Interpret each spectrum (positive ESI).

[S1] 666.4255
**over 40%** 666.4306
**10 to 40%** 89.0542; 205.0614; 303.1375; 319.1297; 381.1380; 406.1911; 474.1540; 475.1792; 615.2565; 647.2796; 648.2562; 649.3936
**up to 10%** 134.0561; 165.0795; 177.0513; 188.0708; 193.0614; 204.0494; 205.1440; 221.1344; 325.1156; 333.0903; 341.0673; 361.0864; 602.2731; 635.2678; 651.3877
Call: Tentative composition C29H64NO15+. A better scan would help confirm this. Eluted at 3.0 min.

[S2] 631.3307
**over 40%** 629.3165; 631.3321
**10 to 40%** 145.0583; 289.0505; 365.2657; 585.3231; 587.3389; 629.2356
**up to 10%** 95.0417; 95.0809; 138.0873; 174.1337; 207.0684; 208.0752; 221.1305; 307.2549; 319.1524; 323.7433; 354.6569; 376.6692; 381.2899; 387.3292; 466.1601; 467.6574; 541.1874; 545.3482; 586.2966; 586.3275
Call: Losses from the precursor: CO2 to 587.3389, CH2O2 to 585.3231. Eluted at 3.6 min.

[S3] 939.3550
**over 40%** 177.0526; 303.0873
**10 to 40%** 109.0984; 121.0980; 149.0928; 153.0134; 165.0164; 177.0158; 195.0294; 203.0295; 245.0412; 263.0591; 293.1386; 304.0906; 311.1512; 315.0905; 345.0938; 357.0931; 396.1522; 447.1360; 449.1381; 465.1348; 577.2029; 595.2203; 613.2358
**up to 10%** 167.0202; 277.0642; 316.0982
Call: C44H59O22+; most likely C44H58O22 as [M+H]+. No structure assigned. A better scan would help confirm this. Confidence 0.74. Eluted at 3.5 min.
Peak assignments: m/z 165.0164 C8H5O4+; m/z 177.0526 C10H9O3+; m/z 195.0294 C9H7O5+; m/z 245.0412 C13H9O5+; m/z 263.0591 C6H15O11+; m/z 293.1386 C16H21O5+; m/z 303.0873 C16H15O6+; m/z 315.0905 C10H19O11+; m/z 345.0938 C18H17O7+; m/z 449.1381 C29H21O5+; m/z 577.2029 C32H33O10+; m/z 613.2358 C25H41O17+

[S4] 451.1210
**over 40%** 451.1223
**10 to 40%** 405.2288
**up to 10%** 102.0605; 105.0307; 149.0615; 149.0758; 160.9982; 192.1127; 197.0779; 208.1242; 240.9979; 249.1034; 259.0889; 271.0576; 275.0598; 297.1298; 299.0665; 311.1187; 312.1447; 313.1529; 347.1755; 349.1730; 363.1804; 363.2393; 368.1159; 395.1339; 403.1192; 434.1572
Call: Losses from the precursor: CH4S to 403.1192, C6H12O6 to 271.0576. Eluted at 3.7 min.

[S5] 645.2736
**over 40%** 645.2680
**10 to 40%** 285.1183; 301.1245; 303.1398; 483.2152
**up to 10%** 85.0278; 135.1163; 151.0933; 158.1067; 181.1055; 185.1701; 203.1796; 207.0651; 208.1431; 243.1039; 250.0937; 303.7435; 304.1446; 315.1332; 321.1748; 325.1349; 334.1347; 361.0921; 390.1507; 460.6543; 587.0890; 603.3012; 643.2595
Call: Losses from the precursor: C6H10O5 to 483.2152. By mass alone: 135.1163 C10H15+. Eluted at 3.6 min.

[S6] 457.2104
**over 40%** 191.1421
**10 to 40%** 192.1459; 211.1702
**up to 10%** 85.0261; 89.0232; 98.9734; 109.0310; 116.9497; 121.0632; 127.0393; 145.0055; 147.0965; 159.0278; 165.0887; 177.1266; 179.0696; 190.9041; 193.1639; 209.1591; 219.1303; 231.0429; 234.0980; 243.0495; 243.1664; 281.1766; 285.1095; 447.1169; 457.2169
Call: Tentative composition C22H33O10+. A better scan would help confirm this. Confidence 0.82. Eluted at 3.3 min.
Peak assignments: m/z 89.0232 C3H5O3+; m/z 121.0632 C8H9O+; m/z 127.0393 C6H7O3+; m/z 159.0278 C6H7O5+; m/z 177.1266 C12H17O+; m/z 179.0696 C10H11O3+; m/z 191.1421 C13H19O+; m/z 211.1702 C13H23O2+; m/z 243.0495 C10H11O7+

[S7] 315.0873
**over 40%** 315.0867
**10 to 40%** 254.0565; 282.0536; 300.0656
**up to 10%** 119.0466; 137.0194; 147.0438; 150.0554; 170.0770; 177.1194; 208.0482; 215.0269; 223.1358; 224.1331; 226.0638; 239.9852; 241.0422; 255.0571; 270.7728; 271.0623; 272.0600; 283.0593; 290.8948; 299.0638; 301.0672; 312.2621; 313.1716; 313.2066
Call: C17H15O6+; most likely C17H14O6 as [M+H]+. No structure assigned. Eluted at 4.7 min.

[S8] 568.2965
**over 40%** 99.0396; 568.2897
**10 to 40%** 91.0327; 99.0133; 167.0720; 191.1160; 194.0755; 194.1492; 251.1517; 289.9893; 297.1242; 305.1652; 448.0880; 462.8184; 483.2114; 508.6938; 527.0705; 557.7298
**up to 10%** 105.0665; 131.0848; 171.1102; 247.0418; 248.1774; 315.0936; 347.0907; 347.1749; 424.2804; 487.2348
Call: Unassigned. Eluted at 4.5 min.

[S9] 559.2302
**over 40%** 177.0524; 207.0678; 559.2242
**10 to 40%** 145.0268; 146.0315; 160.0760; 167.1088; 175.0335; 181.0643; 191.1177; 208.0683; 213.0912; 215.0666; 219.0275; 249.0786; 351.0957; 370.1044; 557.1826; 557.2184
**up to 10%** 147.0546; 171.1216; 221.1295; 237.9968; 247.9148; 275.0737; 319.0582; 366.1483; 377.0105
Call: C28H35N2O10+; most likely C28H34N2O10 as [M+H]+. No structure assigned. A better scan would help confirm this. Confidence 0.75. Eluted at 2.4 min.
Peak assignments: m/z 145.0268 C9H5O2+; m/z 147.0546 C8H7N2O+; m/z 160.0760 C10H10NO+; m/z 175.0335 C5H7N2O5+; m/z 177.0524 C10H9O3+; m/z 181.0643 C13H9O+; m/z 191.1177 C11H15N2O+; m/z 213.0912 C14H13O2+; m/z 215.0666 C8H11N2O5+; m/z 219.0275 C11H7O5+; m/z 351.0957 C19H15N2O5+; m/z 366.1483 C25H20NO2+
Candidates for C28H34N2O10 [M+H]+, with the chance of each: CNCCc1c[nH]c2ccc(OC3OC(COC(=O)C=Cc4cc(OC)c(O)c(OC)c4)C(O)C(O)C3O)cc12 (in silico) (12%); something else (88%)

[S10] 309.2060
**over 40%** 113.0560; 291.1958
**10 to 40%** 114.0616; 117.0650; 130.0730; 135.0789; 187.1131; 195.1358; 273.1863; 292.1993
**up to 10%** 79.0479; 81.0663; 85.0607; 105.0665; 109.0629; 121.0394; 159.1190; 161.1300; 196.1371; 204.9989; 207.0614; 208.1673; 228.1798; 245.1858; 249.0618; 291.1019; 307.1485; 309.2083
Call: Tentative composition C18H29O4+. Much of the strong signal is not assigned to this ion. Eluted at 5.4 min.

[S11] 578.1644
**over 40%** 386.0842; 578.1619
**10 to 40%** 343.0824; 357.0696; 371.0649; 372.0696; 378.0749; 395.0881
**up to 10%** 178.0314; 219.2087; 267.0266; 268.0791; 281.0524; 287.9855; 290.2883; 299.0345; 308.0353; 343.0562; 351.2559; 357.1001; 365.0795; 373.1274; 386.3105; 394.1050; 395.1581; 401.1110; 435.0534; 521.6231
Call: Ranked ion formulas (unconfirmed): C22H32N3O13S+ (score 0.17, explains 87%). Eluted at 4.9 min.

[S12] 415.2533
**over 40%** 133.0845; 177.1106
**10 to 40%** 81.0271; 89.0564; 145.0985; 149.0948; 153.1219; 169.1219; 205.0811; 221.1403; 309.1364; 371.2151; 413.1778
**up to 10%** 131.0482; 131.0636; 134.0873; 143.0814; 151.1087; 173.0429; 216.1735; 233.0774; 237.1617; 239.1193; 276.9420; 310.1738; 318.1274; 380.1134; 395.1163
Call: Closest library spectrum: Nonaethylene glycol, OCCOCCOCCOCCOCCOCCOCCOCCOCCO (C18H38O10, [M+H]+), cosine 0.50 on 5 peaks; too weak to name it. Eluted at 2.0 min.

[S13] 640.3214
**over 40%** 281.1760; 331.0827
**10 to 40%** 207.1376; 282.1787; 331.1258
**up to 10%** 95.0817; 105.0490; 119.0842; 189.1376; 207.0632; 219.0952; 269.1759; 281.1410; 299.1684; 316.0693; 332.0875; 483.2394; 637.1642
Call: Ranked ion formulas (unconfirmed): C34H46N3O9+ (score 0.08, explains 89%). Eluted at 3.4 min.

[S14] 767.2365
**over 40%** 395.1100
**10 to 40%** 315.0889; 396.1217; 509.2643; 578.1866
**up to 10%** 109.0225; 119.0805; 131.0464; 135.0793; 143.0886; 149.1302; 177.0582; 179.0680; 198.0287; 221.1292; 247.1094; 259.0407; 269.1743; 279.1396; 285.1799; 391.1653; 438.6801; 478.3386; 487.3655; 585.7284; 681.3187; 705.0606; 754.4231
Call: Tentative composition C40H40NaO14+. A better scan would help confirm this. Confidence 0.88. Eluted at 4.5 min.
Peak assignments: m/z 131.0464 C7H8NaO+; m/z 135.0793 C9H11O+; m/z 259.0407 C8H12NaO8+; m/z 269.1743 C15H25O4+; m/z 279.1396 C19H19O2+; m/z 285.1799 C17H26NaO2+; m/z 315.0889 C10H19O11+

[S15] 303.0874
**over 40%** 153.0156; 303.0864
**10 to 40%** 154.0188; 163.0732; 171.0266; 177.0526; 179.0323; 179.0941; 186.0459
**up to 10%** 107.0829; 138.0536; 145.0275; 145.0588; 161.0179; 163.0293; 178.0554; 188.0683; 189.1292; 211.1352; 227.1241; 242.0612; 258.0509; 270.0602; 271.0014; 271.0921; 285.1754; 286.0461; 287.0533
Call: C16H15O6+; most likely C16H14O6 as [M+H]+. No structure assigned. Eluted at 2.7 min.

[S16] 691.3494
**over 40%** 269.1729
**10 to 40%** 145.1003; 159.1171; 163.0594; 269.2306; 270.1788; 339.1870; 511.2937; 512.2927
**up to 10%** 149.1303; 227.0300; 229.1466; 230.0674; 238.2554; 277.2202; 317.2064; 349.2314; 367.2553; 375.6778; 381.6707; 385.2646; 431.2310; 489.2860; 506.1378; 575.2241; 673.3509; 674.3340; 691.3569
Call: By mass alone: 159.1171 C12H15+. Eluted at 4.3 min.

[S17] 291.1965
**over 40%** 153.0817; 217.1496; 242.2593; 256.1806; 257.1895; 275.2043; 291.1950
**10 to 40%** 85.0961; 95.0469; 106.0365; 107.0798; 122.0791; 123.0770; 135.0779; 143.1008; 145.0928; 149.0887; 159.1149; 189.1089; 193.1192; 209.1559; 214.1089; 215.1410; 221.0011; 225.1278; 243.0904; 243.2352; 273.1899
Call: Tentative composition C18H27O3+. A better scan would help confirm this. Eluted at 5.4 min.

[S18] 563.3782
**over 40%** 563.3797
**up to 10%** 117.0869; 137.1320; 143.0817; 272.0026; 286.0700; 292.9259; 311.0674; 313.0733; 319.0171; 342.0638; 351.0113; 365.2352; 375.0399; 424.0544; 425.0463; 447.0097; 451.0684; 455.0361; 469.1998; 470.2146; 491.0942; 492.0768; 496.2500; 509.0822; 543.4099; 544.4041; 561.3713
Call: Tentative composition C27H56NaO10+. Another ion of the same compound would help confirm this. Eluted at 5.3 min.

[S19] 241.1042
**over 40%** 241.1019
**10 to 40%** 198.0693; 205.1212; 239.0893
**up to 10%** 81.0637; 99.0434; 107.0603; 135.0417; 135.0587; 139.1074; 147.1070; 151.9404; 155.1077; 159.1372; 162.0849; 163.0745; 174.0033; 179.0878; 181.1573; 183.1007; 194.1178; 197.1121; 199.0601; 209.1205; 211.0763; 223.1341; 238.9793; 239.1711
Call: Ion formula C10H18NaO5+; adduct and structure open. Another ion of the same compound would help confirm this. Eluted at 2.9 min.

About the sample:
Sample origin: Citrus sinensis
Instrument: maXis 4G
Sample metadata: extract: ethanol (100%); material: leaf
Project: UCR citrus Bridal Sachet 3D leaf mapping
